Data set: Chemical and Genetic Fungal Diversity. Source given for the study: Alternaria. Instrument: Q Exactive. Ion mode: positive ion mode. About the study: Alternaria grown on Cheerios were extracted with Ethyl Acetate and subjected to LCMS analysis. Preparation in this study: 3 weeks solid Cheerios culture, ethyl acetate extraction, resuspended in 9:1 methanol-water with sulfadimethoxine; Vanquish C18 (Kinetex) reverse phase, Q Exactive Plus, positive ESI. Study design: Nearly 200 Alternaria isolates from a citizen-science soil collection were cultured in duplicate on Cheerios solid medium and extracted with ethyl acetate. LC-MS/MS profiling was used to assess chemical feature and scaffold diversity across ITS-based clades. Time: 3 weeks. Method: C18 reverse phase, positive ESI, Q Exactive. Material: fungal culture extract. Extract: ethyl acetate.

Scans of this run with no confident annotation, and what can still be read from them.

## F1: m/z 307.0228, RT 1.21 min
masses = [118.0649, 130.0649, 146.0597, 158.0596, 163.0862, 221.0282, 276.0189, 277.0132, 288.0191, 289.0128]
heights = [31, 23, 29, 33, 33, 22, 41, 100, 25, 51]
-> Reads as metal adduct ion.

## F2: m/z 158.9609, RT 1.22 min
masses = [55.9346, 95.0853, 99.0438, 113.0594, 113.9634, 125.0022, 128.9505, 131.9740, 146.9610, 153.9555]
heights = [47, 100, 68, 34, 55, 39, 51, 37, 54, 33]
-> Probably not a sample metabolite as such: iron adduct ion, FeC3H5NO3+.

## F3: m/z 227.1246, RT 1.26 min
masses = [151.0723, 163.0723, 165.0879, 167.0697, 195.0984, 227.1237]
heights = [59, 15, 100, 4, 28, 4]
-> Best ion formula, uncertain: C10H20NaO4+. The call may need more than this one scan.
Peaks: 151.0723 C7H12NaO2+ loss of C3H8O2 | 165.0879 C8H14NaO2+ loss of C2H6O2 | 195.0984 C9H16NaO3+ loss of CH4O | 227.1237 C10H20NaO4+ precursor

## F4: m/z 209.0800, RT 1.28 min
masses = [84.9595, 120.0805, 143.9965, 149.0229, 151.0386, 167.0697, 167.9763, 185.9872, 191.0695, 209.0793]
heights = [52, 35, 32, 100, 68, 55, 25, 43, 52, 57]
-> Mass differences fit H2O to 191.0695, C2H2O to 167.0697. Formula candidates: C11H13O4+, score 0.89. Assuming C11H13O4+: fragment formulas: 191.0695 C11H11O3+, 167.0697 C9H11O3+, 151.0386 C8H7O3+, 149.0229 C8H5O3+.

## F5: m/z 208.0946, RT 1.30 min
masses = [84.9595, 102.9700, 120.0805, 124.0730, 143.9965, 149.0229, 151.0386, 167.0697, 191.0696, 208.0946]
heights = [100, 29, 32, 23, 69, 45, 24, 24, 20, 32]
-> Best ion formula, uncertain: C9H15NNaO3+. Another ion of the same compound would help confirm this. Much of the strong signal is not assigned to this ion.

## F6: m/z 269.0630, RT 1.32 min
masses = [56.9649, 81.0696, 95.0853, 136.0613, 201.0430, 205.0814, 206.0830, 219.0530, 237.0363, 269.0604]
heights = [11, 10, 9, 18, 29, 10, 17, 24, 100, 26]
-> Best ion formula, uncertain: C10H14NaO7+. The call may need more than this one scan.
Peaks: 81.0696 C6H9+ | 95.0853 C7H11+ | 237.0363 C9H10NaO6+ loss of CH4O | 269.0604 C10H14NaO7+ precursor

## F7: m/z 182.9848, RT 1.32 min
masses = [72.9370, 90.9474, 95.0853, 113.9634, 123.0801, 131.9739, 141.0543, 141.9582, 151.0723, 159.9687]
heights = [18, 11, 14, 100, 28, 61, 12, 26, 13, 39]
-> Probably not a sample metabolite as such: iron adduct ion, FeC5H7N2O2+. A better scan would help confirm this.

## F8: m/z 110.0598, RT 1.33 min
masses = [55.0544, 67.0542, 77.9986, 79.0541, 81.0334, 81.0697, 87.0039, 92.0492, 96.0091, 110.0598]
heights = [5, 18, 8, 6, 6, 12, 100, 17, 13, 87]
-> C6H8NO+; most likely C6H7NO as [M+H]+. No structure assigned.

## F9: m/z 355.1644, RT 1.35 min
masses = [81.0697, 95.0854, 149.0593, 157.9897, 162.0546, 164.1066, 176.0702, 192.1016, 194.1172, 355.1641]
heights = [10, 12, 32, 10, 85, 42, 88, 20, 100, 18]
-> C20H23N2O4+; most likely C20H22N2O4 as [M+H]+. No structure assigned.
Peaks: 81.0697 C6H9+ | 95.0854 C7H11+ | 149.0593 C9H9O2+ | 162.0546 C9H8NO2+ | 164.1066 C10H14NO+ | 176.0702 C10H10NO2+ | 192.1016 C11H14NO2+ | 194.1172 C11H16NO2+ | 355.1641 C20H23N2O4+ precursor

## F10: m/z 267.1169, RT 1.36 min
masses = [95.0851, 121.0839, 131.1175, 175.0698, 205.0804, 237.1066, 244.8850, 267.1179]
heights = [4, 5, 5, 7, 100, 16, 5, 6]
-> C8H16N6NaO3+; most likely C8H16N6O3 as [M+Na]+. No structure assigned. A better scan would help confirm this.
Possible structures for C8H16N6O3 [M+Na]+ (probability): COCN(COC)c1nc(N)nc(NCO)n1: 0.34 | COCNc1nc(NCO)nc(NCOC)n1: 0.07 | COCNc1nc(N)nc(N(CO)COC)n1: 0.04 | none of these: 0.55
Peaks: 131.1175 C6H15N2O+ | 205.0804 C6H10N6NaO+ loss of C2H6O2 | 237.1066 C7H14N6NaO2+ loss of CH2O | 267.1179 C8H16N6NaO3+ precursor

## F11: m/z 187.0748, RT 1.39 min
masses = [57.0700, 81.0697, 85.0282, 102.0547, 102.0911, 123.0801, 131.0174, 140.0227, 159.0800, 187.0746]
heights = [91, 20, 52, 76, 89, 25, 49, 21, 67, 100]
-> Best ion formula, uncertain: C12H11O2+.

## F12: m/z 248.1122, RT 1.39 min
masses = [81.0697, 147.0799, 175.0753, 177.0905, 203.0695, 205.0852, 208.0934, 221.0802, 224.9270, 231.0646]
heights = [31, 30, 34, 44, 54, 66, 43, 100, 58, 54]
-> The ion is C10H18NO6+. Another ion of the same compound would help confirm this. Much of the strong signal is not assigned to this ion.

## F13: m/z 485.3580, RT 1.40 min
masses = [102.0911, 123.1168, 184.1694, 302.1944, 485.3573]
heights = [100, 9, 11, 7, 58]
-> [M+H]+ of C26H48N2O6, probably CC1(C)CC(OC(=O)CCC(=O)OC2CC(C)(C)N(CCO)C(C)(C)C2)CC(C)(C)N1CCO. Likely class: Piperidines.
Possible structures for C26H48N2O6 [M+H]+ (probability): CC1(C)CC(OC(=O)CCC(=O)OC2CC(C)(C)N(CCO)C(C)(C)C2)CC(C)(C)N1CCO: 0.72 | CCON1C(C)(C)CC(OC(=O)CCC(=O)OC2CC(C)(C)N(OCC)C(C)(C)C2)CC1(C)C: 0.04 | none of these: 0.24
Peaks: 102.0911 C5H12NO+ | 123.1168 C9H15+ | 184.1694 C11H22NO+ | 302.1944 C15H28NO5+ | 485.3573 C26H49N2O6+ precursor

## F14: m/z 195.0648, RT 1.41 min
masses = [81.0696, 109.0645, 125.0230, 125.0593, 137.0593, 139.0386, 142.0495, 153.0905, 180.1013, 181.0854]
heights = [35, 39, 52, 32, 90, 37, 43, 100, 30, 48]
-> C10H11O4+; most likely C10H10O4 as [M+H]+. No structure assigned.
Peaks: 81.0696 C6H9+ | 109.0645 C7H9O+ loss of C3H2O3 | 125.0230 C6H5O3+ loss of C4H6O | 125.0593 C7H9O2+ loss of C3H2O2 | 137.0593 C8H9O2+ loss of C2H2O2 | 139.0386 C7H7O3+ loss of C3H4O

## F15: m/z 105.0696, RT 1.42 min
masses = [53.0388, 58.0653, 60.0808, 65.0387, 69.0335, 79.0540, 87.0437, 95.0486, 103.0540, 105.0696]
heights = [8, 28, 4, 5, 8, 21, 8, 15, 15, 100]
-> The ion is C8H9+.

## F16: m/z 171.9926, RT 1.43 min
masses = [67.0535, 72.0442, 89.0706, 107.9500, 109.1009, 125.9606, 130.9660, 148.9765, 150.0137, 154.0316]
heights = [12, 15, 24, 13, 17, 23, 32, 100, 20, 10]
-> Reads as inorganic or metal-containing ion.

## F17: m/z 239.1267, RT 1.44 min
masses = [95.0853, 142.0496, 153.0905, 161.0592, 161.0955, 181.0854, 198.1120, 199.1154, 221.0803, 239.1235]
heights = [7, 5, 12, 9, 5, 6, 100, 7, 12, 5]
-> C13H19O4+; most likely C13H18O4 as [M+H]+. No structure assigned. Much of the strong signal is not assigned to this ion.

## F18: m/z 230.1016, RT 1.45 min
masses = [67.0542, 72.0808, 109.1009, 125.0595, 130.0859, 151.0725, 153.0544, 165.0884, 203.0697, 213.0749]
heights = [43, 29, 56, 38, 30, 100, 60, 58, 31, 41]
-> The ion is C10H16NO5+. A better scan would help confirm this.
Peaks: 67.0542 C5H7+ | 109.1009 C8H13+ | 125.0595 C7H9O2+ | 153.0544 C8H9O3+ loss of C2H7NO2 | 213.0749 C10H13O5+ loss of NH3

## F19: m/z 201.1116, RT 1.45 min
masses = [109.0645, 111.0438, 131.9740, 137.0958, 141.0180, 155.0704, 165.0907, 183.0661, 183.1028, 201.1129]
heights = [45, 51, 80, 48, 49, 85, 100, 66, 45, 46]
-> C10H17O4+; most likely C10H16O4 as [M+H]+. No structure assigned.
Peaks: 109.0645 C7H9O+ loss of C3H8O3 | 111.0438 C6H7O2+ loss of C4H10O2 | 137.0958 C9H13O+ loss of CH2O2 + H2O | 155.0704 C8H11O3+ loss of C2H6O | 165.0907 C10H13O2+ loss of 2 H2O | 201.1129 C10H17O4+ precursor

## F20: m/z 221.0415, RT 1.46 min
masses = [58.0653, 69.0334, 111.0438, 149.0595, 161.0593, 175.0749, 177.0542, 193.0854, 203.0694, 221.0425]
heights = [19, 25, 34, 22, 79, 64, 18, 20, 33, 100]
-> C9H10NaO5+; most likely C9H10O5 as [M+Na]+. No structure assigned.

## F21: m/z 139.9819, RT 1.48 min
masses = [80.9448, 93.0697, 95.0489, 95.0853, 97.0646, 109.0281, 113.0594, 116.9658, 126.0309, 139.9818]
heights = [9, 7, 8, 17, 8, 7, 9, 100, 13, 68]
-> Unassigned.

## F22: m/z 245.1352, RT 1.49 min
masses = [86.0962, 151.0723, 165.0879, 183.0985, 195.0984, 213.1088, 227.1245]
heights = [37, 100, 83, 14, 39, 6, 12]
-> Best ion formula, uncertain: C8H17N6O3+.
Peaks: 86.0962 C5H12N+ | 165.0879 C6H9N6+ loss of C2H8O3 | 183.0985 C6H11N6O+ loss of C2H6O2 | 195.0984 C7H11N6O+ loss of CH6O2 | 213.1088 C7H13N6O2+ loss of CH4O | 227.1245 C8H15N6O2+ loss of H2O

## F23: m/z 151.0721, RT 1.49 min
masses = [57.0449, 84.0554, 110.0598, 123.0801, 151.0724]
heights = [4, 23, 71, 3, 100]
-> Small ions: 110.0598 C6H8NO+, 84.0554 C3H6N3+, 57.0449 C2H5N2+.

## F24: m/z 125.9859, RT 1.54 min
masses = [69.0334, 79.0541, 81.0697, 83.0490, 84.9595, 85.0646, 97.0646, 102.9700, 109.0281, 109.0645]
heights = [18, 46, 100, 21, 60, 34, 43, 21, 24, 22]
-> Not annotated.

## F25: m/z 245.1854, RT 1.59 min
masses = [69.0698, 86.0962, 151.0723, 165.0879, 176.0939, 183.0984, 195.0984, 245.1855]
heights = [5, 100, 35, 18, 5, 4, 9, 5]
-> [M+H]+ of C12H24N2O3; a weak lead is H-Leu-Ile-OH, CCC(C)C(NC(=O)C(N)CC(C)C)C(=O)O or something close to it. Likely class: Carboxylic acids and derivatives.
Possible structures for C12H24N2O3 [M+H]+ (probability): Isoleucylisoleucine, CCC(C)C(N)C(=O)NC(C(=O)O)C(C)CC: 0.09 | H-Leu-Ile-OH, CCC(C)C(NC(=O)C(N)CC(C)C)C(=O)O: 0.08 | Leucylleucine, CC(C)CC(N)C(=O)NC(CC(C)C)C(=O)O: 0.07 | H-Ile-Leu-OH, CCC(C)C(N)C(=O)NC(CC(C)C)C(=O)O: 0.05 | none of these: 0.71
Peaks: 69.0698 C5H9+ | 86.0962 C5H12N+ | 245.1855 C12H25N2O3+ precursor

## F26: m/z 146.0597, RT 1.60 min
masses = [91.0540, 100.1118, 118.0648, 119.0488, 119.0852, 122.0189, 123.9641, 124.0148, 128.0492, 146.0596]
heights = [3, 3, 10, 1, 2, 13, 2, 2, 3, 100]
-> Best ion formula, uncertain: C9H8NO+.

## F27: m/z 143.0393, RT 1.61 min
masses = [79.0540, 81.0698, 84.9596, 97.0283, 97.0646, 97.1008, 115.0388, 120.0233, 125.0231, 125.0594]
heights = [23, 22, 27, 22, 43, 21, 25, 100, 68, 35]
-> Small ions: 97.0646 C6H9O+, 81.0698 C6H9+, 79.0540 C6H7+.

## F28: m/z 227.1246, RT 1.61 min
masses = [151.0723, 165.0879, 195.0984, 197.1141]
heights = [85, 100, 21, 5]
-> Best ion formula, uncertain: C8H15N6O2+. Another ion of the same compound would help confirm this.
Peaks: 165.0879 C6H9N6+ loss of C2H6O2 | 195.0984 C7H11N6O+ loss of CH4O | 197.1141 C7H13N6O+ loss of CH2O

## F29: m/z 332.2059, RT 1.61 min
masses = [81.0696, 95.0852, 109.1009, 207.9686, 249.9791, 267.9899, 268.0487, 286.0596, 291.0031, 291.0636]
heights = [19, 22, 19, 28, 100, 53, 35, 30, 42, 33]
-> Best ion formula, uncertain: C16H30NO6+. A better scan would help confirm this. Much of the strong signal is not assigned to this ion.

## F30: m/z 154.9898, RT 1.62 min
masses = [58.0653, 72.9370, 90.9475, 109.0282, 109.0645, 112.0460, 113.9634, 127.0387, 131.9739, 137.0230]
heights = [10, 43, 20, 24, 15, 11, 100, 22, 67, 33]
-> Probably not a sample metabolite as such: iron adduct ion, FeC4H7N2O+.
